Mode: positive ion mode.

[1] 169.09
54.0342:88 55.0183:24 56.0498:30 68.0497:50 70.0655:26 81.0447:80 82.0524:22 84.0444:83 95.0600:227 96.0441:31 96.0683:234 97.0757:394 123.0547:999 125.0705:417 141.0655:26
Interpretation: No confident formula. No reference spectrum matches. Retention time: 7.8 min.

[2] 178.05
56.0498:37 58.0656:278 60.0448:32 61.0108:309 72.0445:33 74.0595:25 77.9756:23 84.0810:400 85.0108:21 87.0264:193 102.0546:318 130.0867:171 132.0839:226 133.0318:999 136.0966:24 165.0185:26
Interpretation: By mass alone: 102.0546 C4H8NO2+. No confident formula. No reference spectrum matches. Retention time: 7.9 min.

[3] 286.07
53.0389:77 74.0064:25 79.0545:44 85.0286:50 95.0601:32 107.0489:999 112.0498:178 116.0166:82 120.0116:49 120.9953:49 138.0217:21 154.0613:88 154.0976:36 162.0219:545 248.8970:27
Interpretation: By mass alone: 154.0613 C6H8N3O2+, 107.0489 C7H7O+, 85.0286 C4H5O2+, 53.0389 C4H5+. No confident formula. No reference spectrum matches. Retention time: 8.0 min.

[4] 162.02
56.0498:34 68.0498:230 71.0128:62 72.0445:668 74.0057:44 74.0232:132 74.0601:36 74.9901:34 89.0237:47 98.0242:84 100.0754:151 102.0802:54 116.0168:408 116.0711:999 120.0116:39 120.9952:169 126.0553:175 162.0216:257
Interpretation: By mass alone: 74.0232 C2H4NO2+. No confident formula. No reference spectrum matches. Retention time: 8.1 min.

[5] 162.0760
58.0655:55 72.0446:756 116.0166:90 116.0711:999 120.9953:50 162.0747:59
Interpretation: By mass alone: 72.0446 C3H6NO+, 58.0655 C3H8N+. No confident formula. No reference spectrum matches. Retention time: 8.3 min.

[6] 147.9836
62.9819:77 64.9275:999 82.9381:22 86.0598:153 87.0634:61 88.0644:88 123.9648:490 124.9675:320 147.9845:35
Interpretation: Reads as inorganic or metal-containing ion. (p = 0.80). Retention time: 8.3 min.

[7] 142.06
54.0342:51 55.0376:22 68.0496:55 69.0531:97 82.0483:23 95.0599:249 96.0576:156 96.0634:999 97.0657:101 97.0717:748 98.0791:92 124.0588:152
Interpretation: By mass alone: 68.0496 C4H6N+, 54.0342 C3H4N+. No confident formula. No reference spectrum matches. Retention time: 9.0 min.

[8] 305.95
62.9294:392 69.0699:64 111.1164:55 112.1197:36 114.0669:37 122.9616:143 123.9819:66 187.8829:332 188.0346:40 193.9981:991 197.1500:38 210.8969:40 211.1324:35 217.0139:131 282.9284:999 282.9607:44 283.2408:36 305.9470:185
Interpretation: By mass alone: 69.0699 C5H9+. No confident formula. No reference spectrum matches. Retention time: 9.1 min.

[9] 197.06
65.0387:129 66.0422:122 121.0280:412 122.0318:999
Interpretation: By mass alone: 65.0387 C5H5+. No confident formula. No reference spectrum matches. Retention time: 9.4 min.

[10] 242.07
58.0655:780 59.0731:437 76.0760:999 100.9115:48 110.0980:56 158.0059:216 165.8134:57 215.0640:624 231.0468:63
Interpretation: By mass alone: 76.0760 C3H10NO+, 58.0655 C3H8N+. No confident formula. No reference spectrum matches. Retention time: 9.7 min.

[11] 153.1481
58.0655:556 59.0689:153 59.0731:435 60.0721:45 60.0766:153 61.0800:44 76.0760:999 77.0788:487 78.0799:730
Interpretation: No confident formula. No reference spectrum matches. Retention time: 9.7 min.

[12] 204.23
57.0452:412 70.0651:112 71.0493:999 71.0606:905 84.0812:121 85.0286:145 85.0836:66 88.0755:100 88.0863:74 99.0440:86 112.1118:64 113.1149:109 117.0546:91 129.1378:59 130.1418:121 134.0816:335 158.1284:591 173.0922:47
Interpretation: No confident formula. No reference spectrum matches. Retention time: 10.2 min.

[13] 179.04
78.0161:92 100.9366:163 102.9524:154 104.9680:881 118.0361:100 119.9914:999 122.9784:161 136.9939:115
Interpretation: No confident formula. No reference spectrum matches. Retention time: 10.2 min.

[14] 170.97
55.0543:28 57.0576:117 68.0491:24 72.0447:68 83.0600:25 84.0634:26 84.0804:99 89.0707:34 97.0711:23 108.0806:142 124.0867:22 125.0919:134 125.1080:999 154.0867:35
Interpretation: No confident formula. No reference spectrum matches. Retention time: 10.4 min.

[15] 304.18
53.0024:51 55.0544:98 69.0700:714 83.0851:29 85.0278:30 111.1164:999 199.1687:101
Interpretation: By mass alone: 111.1164 C8H15+, 69.0700 C5H9+, 55.0544 C4H7+. No confident formula. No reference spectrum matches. Retention time: 10.5 min.

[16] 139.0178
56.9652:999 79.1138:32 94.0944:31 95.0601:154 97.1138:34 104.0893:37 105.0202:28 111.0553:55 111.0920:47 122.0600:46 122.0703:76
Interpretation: Reads as inorganic or metal-containing ion. This scan alone may not settle the call. (p = 0.78). Retention time: 10.7 min.

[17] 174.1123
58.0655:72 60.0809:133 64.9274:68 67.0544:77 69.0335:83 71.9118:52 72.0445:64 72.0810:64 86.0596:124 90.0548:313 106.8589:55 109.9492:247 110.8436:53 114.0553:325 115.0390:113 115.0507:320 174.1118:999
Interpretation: By mass alone: 115.0390 C5H7O3+, 114.0553 C5H8NO2+, 90.0548 C3H8NO2+, 86.0596 C4H8NO+, 72.0810 C4H10N+, 72.0445 C3H6NO+, 69.0335 C4H5O+, 67.0544 C5H7+, 60.0809 C3H10N+, 58.0655 C3H8N+. No confident formula. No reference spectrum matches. Retention time: 10.7 min.

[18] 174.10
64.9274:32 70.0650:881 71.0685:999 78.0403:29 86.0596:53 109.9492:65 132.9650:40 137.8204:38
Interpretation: By mass alone: 70.0650 C4H8N+. Possible markers: 70.0650 (proline immonium). No confident formula. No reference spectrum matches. Retention time: 10.9 min.

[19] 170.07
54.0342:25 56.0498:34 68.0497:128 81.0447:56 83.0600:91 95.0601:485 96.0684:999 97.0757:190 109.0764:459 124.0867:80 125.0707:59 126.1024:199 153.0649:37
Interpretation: By mass alone: 125.0707 C6H9N2O+, 109.0764 C6H9N2+, 97.0757 C5H9N2+, 95.0601 C5H7N2+, 81.0447 C4H5N2+, 68.0497 C4H6N+. No confident formula. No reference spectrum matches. Retention time: 11.0 min.

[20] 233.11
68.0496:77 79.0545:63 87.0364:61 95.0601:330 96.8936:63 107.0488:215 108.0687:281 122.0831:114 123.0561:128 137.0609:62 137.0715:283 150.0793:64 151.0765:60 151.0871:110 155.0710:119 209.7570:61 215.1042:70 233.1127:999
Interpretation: By mass alone: 95.0601 C5H7N2+, 79.0545 C6H7+, 68.0496 C4H6N+. No confident formula. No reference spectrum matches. Retention time: 11.3 min.

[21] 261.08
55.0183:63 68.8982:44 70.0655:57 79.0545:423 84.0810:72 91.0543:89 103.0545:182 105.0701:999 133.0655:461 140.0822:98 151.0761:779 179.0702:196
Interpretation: By mass alone: 105.0701 C8H9+, 103.0545 C8H7+, 91.0543 C7H7+, 79.0545 C6H7+, 70.0655 C4H8N+, 55.0183 C3H3O+. No confident formula. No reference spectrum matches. Retention time: 11.4 min.

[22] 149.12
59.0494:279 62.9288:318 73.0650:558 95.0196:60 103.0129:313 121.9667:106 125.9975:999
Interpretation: No confident formula. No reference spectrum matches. Retention time: 11.6 min.

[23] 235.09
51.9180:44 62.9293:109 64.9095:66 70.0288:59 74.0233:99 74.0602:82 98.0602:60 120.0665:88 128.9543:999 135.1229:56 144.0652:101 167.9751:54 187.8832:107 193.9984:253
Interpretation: By mass alone: 98.0602 C5H8NO+, 74.0602 C3H8NO+, 70.0288 C3H4NO+. No confident formula. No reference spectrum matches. Retention time: 12.2 min.

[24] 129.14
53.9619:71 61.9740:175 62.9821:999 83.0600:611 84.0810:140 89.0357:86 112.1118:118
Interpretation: By mass alone: 112.1118 C7H14N+, 84.0810 C5H10N+. No confident formula. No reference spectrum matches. Retention time: 12.7 min.

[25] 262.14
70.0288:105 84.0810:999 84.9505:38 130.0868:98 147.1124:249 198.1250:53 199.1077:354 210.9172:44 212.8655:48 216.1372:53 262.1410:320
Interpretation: By mass alone: 147.1124 C6H15N2O2+, 84.0810 C5H10N+, 70.0288 C3H4NO+. Possible markers: 84.0810 (lysine or pipecolate immonium). No confident formula. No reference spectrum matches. Retention time: 12.9 min.

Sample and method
Species: Homo sapiens
Instrument: Q Exactive
Preparation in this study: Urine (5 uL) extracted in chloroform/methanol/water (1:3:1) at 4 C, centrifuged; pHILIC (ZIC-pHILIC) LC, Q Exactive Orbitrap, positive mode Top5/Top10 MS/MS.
Material: urine
Extract: chloroform/methanol/water (1:3:1)
Clinical group: resistant hypertension patients
Method: pHILIC, Q Exactive, positive mode MS/MS
Smoking: NonSmoker
Project: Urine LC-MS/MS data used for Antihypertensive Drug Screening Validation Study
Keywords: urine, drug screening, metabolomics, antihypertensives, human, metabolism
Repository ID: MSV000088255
